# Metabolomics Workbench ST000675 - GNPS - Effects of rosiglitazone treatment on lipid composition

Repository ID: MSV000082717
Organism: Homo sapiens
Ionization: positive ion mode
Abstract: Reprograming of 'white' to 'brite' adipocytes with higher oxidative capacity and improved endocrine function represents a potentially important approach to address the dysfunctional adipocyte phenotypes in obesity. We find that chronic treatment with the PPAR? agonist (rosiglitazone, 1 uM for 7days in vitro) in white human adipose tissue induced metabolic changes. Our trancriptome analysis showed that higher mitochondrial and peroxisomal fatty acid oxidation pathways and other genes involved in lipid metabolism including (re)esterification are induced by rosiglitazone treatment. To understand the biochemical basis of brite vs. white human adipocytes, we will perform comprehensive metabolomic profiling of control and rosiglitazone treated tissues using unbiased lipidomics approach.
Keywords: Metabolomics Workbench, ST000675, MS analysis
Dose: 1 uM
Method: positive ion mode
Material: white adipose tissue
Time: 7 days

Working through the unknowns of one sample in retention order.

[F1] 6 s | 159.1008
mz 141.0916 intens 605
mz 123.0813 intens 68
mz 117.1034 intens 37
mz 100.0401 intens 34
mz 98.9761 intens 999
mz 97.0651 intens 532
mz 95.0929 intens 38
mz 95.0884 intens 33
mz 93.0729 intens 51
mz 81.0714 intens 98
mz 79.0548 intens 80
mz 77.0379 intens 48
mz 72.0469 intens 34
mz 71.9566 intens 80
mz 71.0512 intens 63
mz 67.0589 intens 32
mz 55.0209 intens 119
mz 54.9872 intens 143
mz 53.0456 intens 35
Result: Losses from the precursor: H2O to 141.0916. C8H15O3+; most likely C8H14O3 as [M+H]+. No structure assigned.

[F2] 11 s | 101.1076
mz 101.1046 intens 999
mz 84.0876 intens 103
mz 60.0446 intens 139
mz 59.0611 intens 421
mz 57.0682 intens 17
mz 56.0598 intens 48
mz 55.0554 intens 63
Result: Losses from the precursor: C3H6 to 59.0611. Fragments with one fitting formula: 59.0611 C2H7N2+, 55.0554 C4H7+.

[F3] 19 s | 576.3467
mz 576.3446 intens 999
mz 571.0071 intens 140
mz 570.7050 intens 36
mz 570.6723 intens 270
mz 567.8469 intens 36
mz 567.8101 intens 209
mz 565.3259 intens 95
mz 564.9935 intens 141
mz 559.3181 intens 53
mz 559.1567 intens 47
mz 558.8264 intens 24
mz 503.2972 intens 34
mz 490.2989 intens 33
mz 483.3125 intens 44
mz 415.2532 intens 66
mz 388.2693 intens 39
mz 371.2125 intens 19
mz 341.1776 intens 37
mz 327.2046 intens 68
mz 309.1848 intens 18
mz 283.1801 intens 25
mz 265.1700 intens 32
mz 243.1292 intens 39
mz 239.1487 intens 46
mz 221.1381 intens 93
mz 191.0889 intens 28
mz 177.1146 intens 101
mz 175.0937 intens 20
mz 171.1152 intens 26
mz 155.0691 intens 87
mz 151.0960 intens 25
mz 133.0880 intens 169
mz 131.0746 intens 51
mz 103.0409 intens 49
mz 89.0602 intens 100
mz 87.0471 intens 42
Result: Fragments with one fitting formula: 89.0602 C4H9O2+. Possible markers: 89.0602 (polyethylene glycol unit).

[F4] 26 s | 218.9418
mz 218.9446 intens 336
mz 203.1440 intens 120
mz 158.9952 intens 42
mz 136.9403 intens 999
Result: Reads as inorganic or metal-containing ion.

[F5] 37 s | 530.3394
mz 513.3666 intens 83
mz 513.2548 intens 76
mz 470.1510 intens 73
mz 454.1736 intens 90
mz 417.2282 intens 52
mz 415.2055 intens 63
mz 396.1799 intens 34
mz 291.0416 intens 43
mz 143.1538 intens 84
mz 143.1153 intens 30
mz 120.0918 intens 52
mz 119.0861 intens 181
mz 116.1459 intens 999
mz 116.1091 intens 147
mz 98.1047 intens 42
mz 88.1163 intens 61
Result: Fragments with one fitting formula: 143.1538 C8H19N2+, 119.0861 C9H11+.

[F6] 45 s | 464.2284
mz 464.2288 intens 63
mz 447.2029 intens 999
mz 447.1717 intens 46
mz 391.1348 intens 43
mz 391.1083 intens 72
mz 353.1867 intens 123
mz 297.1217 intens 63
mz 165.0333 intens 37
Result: Losses from the precursor: NH3 to 447.2029. Candidate ion formulas, none certain: C25H35KN3O3+ (71% of fragment height). Top candidate: [M+K]+ of C25H35N3O3.

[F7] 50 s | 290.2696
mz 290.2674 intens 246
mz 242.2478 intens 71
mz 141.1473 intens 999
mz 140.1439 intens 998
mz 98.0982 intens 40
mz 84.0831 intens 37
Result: Ion formula probably C16H36NO3+.

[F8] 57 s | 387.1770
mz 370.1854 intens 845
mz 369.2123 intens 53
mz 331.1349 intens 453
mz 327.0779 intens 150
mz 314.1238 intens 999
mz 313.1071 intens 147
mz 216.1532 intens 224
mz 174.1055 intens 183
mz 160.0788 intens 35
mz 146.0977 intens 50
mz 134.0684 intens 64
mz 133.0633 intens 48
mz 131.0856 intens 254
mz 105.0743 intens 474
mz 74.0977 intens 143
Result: Fragments with one fitting formula: 146.0977 C10H12N+, 131.0856 C10H11+, 74.0977 C4H12N+.

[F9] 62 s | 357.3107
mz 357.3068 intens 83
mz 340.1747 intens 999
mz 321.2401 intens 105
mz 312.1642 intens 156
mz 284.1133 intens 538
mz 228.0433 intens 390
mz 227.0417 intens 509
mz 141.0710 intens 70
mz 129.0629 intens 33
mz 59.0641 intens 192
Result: Ion formula probably C20H41N2O3+. This ion alone may not settle the call. Some main peaks are unassigned, so the spectrum may be mixed.

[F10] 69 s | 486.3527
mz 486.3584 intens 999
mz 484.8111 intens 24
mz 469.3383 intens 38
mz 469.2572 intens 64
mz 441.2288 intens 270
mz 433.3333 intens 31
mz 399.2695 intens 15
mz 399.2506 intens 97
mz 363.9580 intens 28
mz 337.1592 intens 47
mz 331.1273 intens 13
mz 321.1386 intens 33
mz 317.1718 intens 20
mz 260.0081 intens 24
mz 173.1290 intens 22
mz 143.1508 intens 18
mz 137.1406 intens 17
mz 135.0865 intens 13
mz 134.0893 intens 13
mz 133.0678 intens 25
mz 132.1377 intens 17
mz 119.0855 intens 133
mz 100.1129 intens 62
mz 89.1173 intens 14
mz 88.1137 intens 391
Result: Fragments with one fitting formula: 119.0855 C9H11+, 100.1129 C6H14N+.

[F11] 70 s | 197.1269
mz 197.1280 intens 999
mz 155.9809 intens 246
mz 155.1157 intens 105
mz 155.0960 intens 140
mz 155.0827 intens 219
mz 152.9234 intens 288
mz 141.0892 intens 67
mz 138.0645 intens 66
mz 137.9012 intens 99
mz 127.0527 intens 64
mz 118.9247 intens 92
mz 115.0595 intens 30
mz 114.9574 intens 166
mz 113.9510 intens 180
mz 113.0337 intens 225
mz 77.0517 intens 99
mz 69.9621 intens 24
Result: Ion formula probably C10H17N2O2+. This spectrum alone may not be enough to confirm it.

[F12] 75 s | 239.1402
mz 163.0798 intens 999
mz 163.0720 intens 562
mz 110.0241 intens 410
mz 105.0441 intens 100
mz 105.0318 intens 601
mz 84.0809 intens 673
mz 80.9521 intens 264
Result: Fragments with one fitting formula: 110.0241 C5H4NO2+, 84.0809 C5H10N+. Possible markers: 84.0809 (lysine or pipecolate immonium).

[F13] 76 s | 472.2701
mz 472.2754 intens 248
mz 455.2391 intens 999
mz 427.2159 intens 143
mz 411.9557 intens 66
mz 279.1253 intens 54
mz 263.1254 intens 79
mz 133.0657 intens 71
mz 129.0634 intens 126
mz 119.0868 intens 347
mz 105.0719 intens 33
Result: Losses from the precursor: C2H7N to 427.2159. Fragments with one fitting formula: 119.0868 C9H11+.

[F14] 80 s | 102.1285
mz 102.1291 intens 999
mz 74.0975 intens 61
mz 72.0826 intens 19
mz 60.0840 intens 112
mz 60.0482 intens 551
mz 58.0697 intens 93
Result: Losses from the precursor: C2H4 to 74.0975. Fragments with one fitting formula: 74.0975 C4H12N+.

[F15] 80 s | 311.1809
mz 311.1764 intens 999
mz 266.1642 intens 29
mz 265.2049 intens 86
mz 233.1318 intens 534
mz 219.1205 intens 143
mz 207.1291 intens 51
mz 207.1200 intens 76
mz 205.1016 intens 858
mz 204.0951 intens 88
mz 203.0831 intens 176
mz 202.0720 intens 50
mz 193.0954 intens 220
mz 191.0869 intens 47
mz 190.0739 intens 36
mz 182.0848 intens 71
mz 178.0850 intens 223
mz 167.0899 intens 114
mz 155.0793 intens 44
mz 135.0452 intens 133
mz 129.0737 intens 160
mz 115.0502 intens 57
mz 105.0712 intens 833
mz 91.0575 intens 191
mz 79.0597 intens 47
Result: Fragments with one fitting formula: 105.0712 C8H9+. Candidate ion formulas, none certain: C21H27S+ (57% of fragment height).

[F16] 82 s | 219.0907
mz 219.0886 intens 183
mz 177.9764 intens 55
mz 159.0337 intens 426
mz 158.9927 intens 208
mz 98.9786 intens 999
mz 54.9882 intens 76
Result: Reads as metal adduct ion.
